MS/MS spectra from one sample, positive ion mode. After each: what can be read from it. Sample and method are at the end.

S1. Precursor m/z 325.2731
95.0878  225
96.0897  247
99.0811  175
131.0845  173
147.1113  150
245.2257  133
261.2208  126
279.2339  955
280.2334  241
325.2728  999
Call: Tentative composition C20H37O3+. Eluted at 450 s.

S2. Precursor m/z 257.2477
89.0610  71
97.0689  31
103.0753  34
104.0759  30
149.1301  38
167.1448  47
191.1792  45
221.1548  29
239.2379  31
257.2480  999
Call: Composition C16H33O2+; not identified further. Eluted at 462 s.

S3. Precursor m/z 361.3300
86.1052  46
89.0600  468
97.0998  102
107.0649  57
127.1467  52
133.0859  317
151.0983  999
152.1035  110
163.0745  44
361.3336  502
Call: Tentative composition C21H45O4+. This scan alone may not settle the call. Eluted at 465 s.

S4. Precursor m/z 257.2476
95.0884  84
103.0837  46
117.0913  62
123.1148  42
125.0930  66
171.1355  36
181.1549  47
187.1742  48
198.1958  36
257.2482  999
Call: Ion C16H33O2+, likely [M+H]+ of C16H32O2; structure open. Eluted at 453 s.

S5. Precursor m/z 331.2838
125.1330  114 C9H17+
149.0572  127
189.1220  127
239.2365  891 C16H31O+ (loss of C3H8O3)
257.2508  217
261.2179  146
270.1046  144
313.2742  999 C19H37O3+ (loss of H2O)
314.2777  352
331.2868  103 precursor
Call: Probably MG 16:0, C19H38O4, as [M+H]+. Confidence 0.79. Eluted at 436 s.

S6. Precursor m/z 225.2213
83.0880  182
85.1012  624 C6H13+ (loss of C9H16O)
95.0862  999 C7H11+ (loss of C8H18O)
97.1032  119
109.1023  511 C8H13+ (loss of C7H16O)
111.1180  422
123.1212  144
127.1131  176
141.1724  119
225.2251  453
Call: Ion C15H29O+, likely [M+H]+ of C15H28O; structure open. This scan alone may not settle the call. Confidence 0.74. Eluted at 440 s.
Chance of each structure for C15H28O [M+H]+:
3S,7,11-Trimethyl-6E,10-dodecadien-1-ol, CC(C)=CCCC(C)=CCCC(C)CCO 0.07
not listed 0.93

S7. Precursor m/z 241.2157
95.0863  144 C7H11+ (loss of C8H18O2)
97.0634  105 C6H9O+ (loss of C9H20O)
109.1007  152 C8H13+ (loss of C7H16O2)
111.1174  94 C8H15+ (loss of C7H14O2)
121.1020  173 C9H13+ (loss of C6H16O2)
135.1167  174
143.1079  106
191.1786  696 C14H23+ (loss of CH6O2)
209.1902  999 C14H25O+ (loss of CH4O)
241.2165  986 precursor
Call: Tentatively the lipid FA 14:1 methyl ester (C15H28O2, [M+H]+). Confidence 0.51. Eluted at 456 s.

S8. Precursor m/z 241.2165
93.0703  99 C7H9+ (loss of C8H20O2)
97.1008  73 C7H13+ (loss of C8H16O2)
109.1007  69 C8H13+ (loss of C7H16O2)
139.1149  102
177.1632  145 C13H21+ (loss of C2H8O2)
191.1805  601 C14H23+ (loss of CH6O2)
192.1812  72
209.1902  599 C14H25O+ (loss of CH4O)
210.1928  119
241.2155  999 precursor
Call: Ion C15H29O2+, likely [M+H]+ of C15H28O2; structure open. Likely class: Fatty Acyls. Confidence 0.91. Eluted at 454 s.

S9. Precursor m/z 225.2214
81.0708  908 C6H9+ (loss of C9H20O)
85.1025  375
95.0861  999 C7H11+ (loss of C8H18O)
98.1054  233
99.1180  236 C7H15+ (loss of C8H14O)
109.1021  574 C8H13+ (loss of C7H16O)
123.1180  520
127.1171  230
133.1013  252
180.1494  261
Call: Tentatively the lipid FOH 15:2 (C15H28O, [M+H]+). Confidence 0.56. Eluted at 442 s.

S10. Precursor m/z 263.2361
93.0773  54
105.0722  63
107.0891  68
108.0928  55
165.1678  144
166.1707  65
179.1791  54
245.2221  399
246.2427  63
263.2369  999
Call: Tentative composition C18H31O+. Eluted at 451 s.

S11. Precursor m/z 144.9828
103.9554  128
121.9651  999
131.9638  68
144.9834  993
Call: Probably not a sample metabolite as such: chromium adduct ion, CrC2H7NO3+. Confidence 0.86. Eluted at 448 s.

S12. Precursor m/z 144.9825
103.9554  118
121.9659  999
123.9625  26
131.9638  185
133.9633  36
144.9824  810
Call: Tentative composition C5H2N2NaS+. This scan alone may not settle the call. Some main peaks are unassigned, so the spectrum may be mixed. Eluted at 466 s.

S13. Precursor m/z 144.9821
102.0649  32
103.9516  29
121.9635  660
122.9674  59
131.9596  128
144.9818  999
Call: Likely inorganic or metal-containing ion. Confidence 0.80. Eluted at 457 s.

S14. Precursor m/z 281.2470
97.1017  270 C7H13+ (loss of C11H20O2)
109.1017  179 C8H13+ (loss of C10H20O2)
111.1181  363
125.1335  174 C9H17+ (loss of C9H16O2)
179.1422  238 C12H19O+ (loss of C6H14O)
185.1514  135
245.2264  452 C18H29+ (loss of 2 H2O)
263.2378  999 C18H31O+ (loss of H2O)
264.2387  194
281.2483  431 precursor
Call: Ion C18H33O2+, likely [M+H]+ of C18H32O2; structure open. Likely class: Fatty Acyls. Confidence 0.80. Eluted at 441 s.

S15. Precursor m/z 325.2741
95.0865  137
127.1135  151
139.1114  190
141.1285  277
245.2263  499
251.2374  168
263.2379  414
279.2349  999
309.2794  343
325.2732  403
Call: Tentative composition C20H37O3+. Eluted at 456 s.

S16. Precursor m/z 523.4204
89.0584  421
101.0562  201
133.0864  654
177.1124  579
327.1990  935 C14H31O8+ (loss of C14H28)
330.3051  160
391.3439  182 C22H47O5+ (loss of C6H12O3)
435.3671  141 C24H51O6+ (loss of C4H8O2)
521.3596  250
523.4210  999 precursor
Call: Tentative composition C28H59O8+. Likely class: Organooxygen compounds. Confidence 0.81. Eluted at 444 s.
Chance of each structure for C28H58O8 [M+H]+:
CCCCCCCCCCCCCCOCCOCCOCCOCCOCCOCCOCCO 0.38
CC(C)(C)OCCCCCCCCCCCCOCCOCCOCCOCCOCCOCCO 0.05
CCCCCCCCOCCOCCOCCOCCOCCOCCOCCOCCCCCC 0.04
not listed 0.53

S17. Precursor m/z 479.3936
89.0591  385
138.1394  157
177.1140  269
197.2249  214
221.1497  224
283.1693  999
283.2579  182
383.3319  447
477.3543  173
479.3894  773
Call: Ion C26H55O7+, likely [M+H]+ of C26H54O7; structure open. Some main peaks are unassigned, so the spectrum may be mixed. Eluted at 446 s.

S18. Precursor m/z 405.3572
89.0606  72
133.0877  155
134.0889  30
151.0985  30
177.1124  126
195.1224  599 C8H19O5+
196.1259  69
299.2949  36 C19H39O2+ (loss of C4H10O3)
343.3261  25
405.3581  999 precursor
Call: [M+H]+ of C23H48O5; a weak lead is 2-[2-[2-(2-pentadecoxyethoxy)ethoxy]ethoxy]ethanol, CCCCCCCCCCCCCCCOCCOCCOCCOCCO or something close to it. Likely class: Organooxygen compounds. Confidence 0.65. Eluted at 464 s.
Chance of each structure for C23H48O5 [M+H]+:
2-[2-[2-(2-pentadecoxyethoxy)ethoxy]ethoxy]ethanol, CCCCCCCCCCCCCCCOCCOCCOCCOCCO 0.65
not listed 0.35

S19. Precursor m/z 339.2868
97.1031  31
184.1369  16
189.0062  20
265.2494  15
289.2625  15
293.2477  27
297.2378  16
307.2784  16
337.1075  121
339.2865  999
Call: Tentative composition C21H39O3+. This scan alone may not settle the call. Eluted at 468 s.

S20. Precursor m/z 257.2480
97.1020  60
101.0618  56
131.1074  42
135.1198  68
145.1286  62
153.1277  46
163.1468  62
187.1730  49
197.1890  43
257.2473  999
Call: Tentative composition C16H33O2+. Eluted at 453 s.

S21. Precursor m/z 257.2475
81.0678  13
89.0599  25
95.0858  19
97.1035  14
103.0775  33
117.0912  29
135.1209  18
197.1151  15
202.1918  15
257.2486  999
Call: Ion C16H33O2+, likely [M+H]+ of C16H32O2; structure open. Eluted at 457 s.

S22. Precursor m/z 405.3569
85.1048  31
89.0619  82
107.0721  51
133.0853  225
151.0960  52 C6H15O4+
177.1147  132
195.1218  635 C8H19O5+
196.1301  55
299.2910  68
405.3538  999 precursor
Call: Ion C23H49O5+, likely [M+H]+ of C23H48O5; structure open. This scan alone may not settle the call. Confidence 0.82. Eluted at 466 s.
Chance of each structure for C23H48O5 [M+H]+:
2-[2-[2-(2-pentadecoxyethoxy)ethoxy]ethoxy]ethanol, CCCCCCCCCCCCCCCOCCOCCOCCOCCO 0.30
1-[2-[2-[2-(2-heptoxyethoxy)ethoxy]ethoxy]ethoxy]octane, CCCCCCCCOCCOCCOCCOCCOCCCCCCC 0.04
1-[2-[2-[2-(2-pentoxyethoxy)ethoxy]ethoxy]ethoxy]decane, CCCCCCCCCCOCCOCCOCCOCCOCCCCC 0.03
2-[2-[2-(4-tridecoxybutoxy)ethoxy]ethoxy]ethanol, CCCCCCCCCCCCCOCCCCOCCOCCOCCO 0.03
2-[2-[2-(2-pentadecan-8-yloxyethoxy)ethoxy]ethoxy]ethanol, CCCCCCCC(CCCCCCC)OCCOCCOCCOCCO 0.03
not listed 0.57

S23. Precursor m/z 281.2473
81.0731  169
97.1011  193 C7H13+ (loss of C11H20O2)
111.1180  259 C8H15+ (loss of C10H18O2)
165.1283  231 C11H17O+ (loss of C7H16O)
179.1433  208 C12H19O+ (loss of C6H14O)
193.1592  213 C13H21O+ (loss of C5H12O)
245.2277  785 C18H29+ (loss of 2 H2O)
246.2340  181
263.2385  999 C18H31O+ (loss of H2O)
281.2491  559 precursor
Call: Ion C18H33O2+, likely [M+H]+ of C18H32O2; structure open. Likely class: Fatty Acyls. Confidence 0.81. Eluted at 448 s.

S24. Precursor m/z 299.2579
93.0709  98 C7H9+
97.1052  126
121.0987  94
123.1151  115
219.2098  615 C16H27+ (loss of C2H8O3)
235.2016  90
237.2197  999 C16H29O+ (loss of C2H6O2)
238.2225  227
271.2276  144 C16H31O3+ (loss of C2H4)
299.2548  897 precursor
Call: Composition C18H35O3+; not identified further. This scan alone may not settle the call. Confidence 0.95. Eluted at 438 s.

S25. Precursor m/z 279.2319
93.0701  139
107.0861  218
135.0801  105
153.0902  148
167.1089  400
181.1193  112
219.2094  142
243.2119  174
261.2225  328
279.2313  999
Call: Composition C18H31O2+; not identified further. This scan alone may not settle the call. Eluted at 436 s.

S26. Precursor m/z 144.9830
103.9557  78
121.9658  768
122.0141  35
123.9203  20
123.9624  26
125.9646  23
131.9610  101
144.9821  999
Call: Tentative composition C5H2N2NaS+. This scan alone may not settle the call. Eluted at 464 s.

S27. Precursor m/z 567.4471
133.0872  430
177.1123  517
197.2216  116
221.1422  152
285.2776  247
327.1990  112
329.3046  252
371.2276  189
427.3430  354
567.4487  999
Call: Tentative composition C30H63O9+. Eluted at 442 s.

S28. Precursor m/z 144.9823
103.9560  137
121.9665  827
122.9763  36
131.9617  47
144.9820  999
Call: Probably not a sample metabolite as such: iron adduct ion, FeC3H7NO2+. Confidence 0.95. Eluted at 463 s.

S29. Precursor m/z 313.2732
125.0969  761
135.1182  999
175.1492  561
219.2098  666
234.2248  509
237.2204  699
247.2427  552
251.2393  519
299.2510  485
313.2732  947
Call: Tentative composition C19H37O3+. Eluted at 453 s.

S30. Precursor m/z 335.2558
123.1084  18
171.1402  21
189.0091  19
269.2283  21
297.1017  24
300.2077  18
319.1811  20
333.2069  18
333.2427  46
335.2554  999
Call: Tentative composition C21H35O3+. This scan alone may not settle the call. Eluted at 450 s.

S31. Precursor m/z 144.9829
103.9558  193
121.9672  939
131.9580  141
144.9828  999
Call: Tentative composition C5H2N2NaS+. This scan alone may not settle the call. Some main peaks are unassigned, so the spectrum may be mixed. Eluted at 458 s.

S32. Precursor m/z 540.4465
89.0602  50
133.0858  166
177.1127  124
285.2794  65 C18H37O2+
327.2023  87 C14H31O8+
329.3057  50
523.4210  687 C28H59O8+ (loss of NH3)
524.4243  193
525.4240  52
540.4472  999 precursor
Call: [M+NH4]+ of C28H58O8; a weak lead is CCCCCCCCCCCCCCOCCOCCOCCOCCOCCOCCOCCO or something close to it. Confidence 0.65. Eluted at 441 s.
Chance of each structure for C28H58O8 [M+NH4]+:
CCCCCCCCCCCCCCOCCOCCOCCOCCOCCOCCOCCO 0.65
not listed 0.35

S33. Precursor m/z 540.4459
89.0610  65
133.0863  105
177.1127  112
239.1488  37 C10H23O6+
285.2779  49 C18H37O2+
327.2008  94 C14H31O8+
479.3914  95 C26H55O7+ (loss of C2H7NO)
523.4205  549 C28H59O8+ (loss of NH3)
524.4244  175
540.4462  999 precursor
Call: [M+NH4]+ of C28H58O8; a weak lead is CCCCCCCCCCCCCCOCCOCCOCCOCCOCCOCCOCCO or something close to it. Confidence 0.63. Eluted at 442 s.
Chance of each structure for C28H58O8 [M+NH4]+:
CCCCCCCCCCCCCCOCCOCCOCCOCCOCCOCCOCCO 0.63
not listed 0.37

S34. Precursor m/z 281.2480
95.0871  114
97.0990  167
111.1147  142
147.1190  105
161.1384  134
175.1500  114
179.1410  164
245.2268  588 C18H29+ (loss of 2 H2O)
246.2302  184
263.2343  999 C18H31O+ (loss of H2O)
Call: Ion C18H33O2+, likely [M+H]+ of C18H32O2; structure open. This scan alone may not settle the call. Confidence 0.72. Eluted at 452 s.

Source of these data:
Sample origin: Homo sapiens
Instrument: maXis
Preparation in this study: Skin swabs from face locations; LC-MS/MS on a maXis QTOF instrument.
Time: day 1, 24 hours after first use
Treatment: Colgate facial cleanser
Material: facial skin swab
Data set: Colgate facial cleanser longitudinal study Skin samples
Keywords: Facial cleanser, skin, temporal
